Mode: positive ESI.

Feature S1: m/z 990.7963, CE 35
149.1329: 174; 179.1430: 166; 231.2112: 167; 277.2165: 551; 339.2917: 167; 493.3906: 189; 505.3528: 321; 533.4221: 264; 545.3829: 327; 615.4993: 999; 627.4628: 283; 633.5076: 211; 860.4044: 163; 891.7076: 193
By mass alone: 149.1329 C11H17+. RT = 6.3 min

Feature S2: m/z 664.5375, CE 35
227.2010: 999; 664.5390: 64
Formula candidates: C36H74NO9+, score 0.85. Top candidate: [M+NH4]+ of C36H70O9. RT = 4.6 min

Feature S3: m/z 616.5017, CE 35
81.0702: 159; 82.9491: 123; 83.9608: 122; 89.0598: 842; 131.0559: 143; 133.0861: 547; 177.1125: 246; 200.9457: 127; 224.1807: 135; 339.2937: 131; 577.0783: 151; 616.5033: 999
By mass alone: 89.0598 C4H9O2+, 81.0702 C6H9+. The spectrum may be mixed. RT = 4.7 min

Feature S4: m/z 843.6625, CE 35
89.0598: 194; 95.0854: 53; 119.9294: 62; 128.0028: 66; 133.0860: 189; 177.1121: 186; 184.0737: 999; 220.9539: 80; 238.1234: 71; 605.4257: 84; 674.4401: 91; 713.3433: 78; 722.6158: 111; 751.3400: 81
By mass alone: 95.0854 C7H11+, 89.0598 C4H9O2+. The spectrum may be mixed. RT = 4.6 min

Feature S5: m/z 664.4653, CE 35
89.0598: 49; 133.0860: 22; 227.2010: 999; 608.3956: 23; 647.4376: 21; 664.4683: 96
Not annotated. The spectrum may be mixed. RT = 4.6 min

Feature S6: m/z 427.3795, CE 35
69.0700: 95 C5H9+; 71.0858: 110 C5H11+; 83.0858: 43 C6H11+; 85.1014: 54 C6H13+; 89.0599: 74; 101.0600: 65 C5H9O2+; 121.1012: 72 C9H13+; 129.0548: 94 C6H9O3+; 139.1124: 83 C9H15O+; 154.1213: 44; 185.1179: 104 C10H17O3+; 203.1284: 235 C10H19O4+; 309.2800: 999 C20H37O2+; 324.3278: 56
[M+H]+ of C26H50O4; a weak lead is 2-(2-butoxyethoxy)ethyl (Z)-octadec-9-enoate, CCCCCCCCC=CCCCCCCCC(=O)OCCOCCOCCCC or something close to it. Likely class: Fatty Acyls. RT = 5.4 min.
Structure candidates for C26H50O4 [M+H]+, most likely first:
2-(2-butoxyethoxy)ethyl (Z)-octadec-9-enoate, CCCCCCCCC=CCCCCCCCC(=O)OCCOCCOCCCC: 54%
CCCCCCCCC=CCCCCCCCC(=O)OCCOCC(C)OCCC (in silico): 3%
not listed: 43%

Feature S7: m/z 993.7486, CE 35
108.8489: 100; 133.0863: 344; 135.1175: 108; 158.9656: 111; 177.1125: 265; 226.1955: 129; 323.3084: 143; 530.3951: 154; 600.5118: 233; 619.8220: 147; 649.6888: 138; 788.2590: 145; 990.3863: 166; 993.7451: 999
By mass alone: 135.1175 C10H15+. RT = 6.1 min

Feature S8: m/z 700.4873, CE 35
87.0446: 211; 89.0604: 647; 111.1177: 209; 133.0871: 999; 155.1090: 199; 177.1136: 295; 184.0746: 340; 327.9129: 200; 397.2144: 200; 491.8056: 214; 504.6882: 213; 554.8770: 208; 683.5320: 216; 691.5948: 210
By mass alone: 89.0604 C4H9O2+, 87.0446 C4H7O2+. RT = 5.4 min

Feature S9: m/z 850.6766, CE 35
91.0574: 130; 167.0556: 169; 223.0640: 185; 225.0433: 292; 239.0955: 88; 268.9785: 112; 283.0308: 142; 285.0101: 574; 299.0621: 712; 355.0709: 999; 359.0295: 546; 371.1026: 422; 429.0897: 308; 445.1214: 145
Reads as siloxane background ion. The spectrum may be mixed. RT = 5.3 min

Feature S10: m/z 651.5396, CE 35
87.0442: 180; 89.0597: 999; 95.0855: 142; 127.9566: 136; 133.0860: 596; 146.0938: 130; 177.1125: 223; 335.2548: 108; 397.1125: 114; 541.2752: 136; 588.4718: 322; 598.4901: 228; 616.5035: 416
Tentative composition C39H72NO6+. The spectrum may be mixed. RT = 5.0 min

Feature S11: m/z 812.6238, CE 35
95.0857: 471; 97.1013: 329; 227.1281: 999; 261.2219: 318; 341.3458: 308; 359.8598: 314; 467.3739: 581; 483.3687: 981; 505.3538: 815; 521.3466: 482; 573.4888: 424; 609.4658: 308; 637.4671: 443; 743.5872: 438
By mass alone: 97.1013 C7H13+, 95.0857 C7H11+. RT = 5.8 min

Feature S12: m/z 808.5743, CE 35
179.1431: 153 C12H19O+; 184.0733: 999 C5H15NO4P+; 192.8311: 155; 213.1129: 147 C11H17O4+; 277.2160: 266 C18H29O2+; 288.9201: 143; 381.9365: 156; 390.1788: 155; 497.3884: 189; 535.3632: 160; 562.1066: 160; 589.4812: 198; 737.1436: 187; 808.5747: 286 precursor
C42H83NO11P+; most likely C42H82NO11P as [M+H]+. No structure assigned. A better scan would help confirm this. RT = 5.7 min.
Structure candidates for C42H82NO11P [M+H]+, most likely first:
CCCCCCCCCCCCCCCC(=O)OCC(COP(=O)([O-])OCC[N+](C)(C)C)OC(=O)CCCCCCCC1OOC(CCCCCCCC)O1: 38%
not listed: 62%

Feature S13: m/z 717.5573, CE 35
86.0970: 74 C5H12N+; 89.0604: 87; 103.0396: 21; 125.0008: 52 C2H6O4P+; 133.0864: 32; 177.1131: 35; 184.0749: 999 C12H10NO+; 717.5618: 112 precursor
Tentative composition C39H78N2O7P+. The spectrum may be mixed. RT = 5.0 min

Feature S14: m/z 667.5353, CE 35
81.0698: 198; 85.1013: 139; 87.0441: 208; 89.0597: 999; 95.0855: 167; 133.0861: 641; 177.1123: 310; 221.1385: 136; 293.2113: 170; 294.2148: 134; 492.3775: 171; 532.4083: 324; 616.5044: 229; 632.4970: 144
Tentative composition C39H72NO7+. The selected precursor is its M+1 isotope peak. The spectrum may be mixed. RT = 4.6 min

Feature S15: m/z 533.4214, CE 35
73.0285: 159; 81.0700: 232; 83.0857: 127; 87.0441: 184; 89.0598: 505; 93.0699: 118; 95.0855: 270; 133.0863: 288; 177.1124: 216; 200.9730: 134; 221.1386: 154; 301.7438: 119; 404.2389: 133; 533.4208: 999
By mass alone: 95.0855 C7H11+, 93.0699 C7H9+, 89.0598 C4H9O2+, 87.0441 C4H7O2+, 83.0857 C6H11+, 81.0700 C6H9+, 73.0285 C3H5O2+. The spectrum may be mixed. RT = 5.4 min

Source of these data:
Source: Homo sapiens
Acquired on: Obitrap ID-X Tribrid
Study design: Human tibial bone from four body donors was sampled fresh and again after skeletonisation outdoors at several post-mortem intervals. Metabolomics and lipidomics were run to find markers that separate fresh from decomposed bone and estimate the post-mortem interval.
Time: 2-10 days (fresh, pre-placement)
Method: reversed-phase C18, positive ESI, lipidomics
Clinical group: deceased body donor
Decomposition stage: Fresh
Material: tibial bone
Dataset: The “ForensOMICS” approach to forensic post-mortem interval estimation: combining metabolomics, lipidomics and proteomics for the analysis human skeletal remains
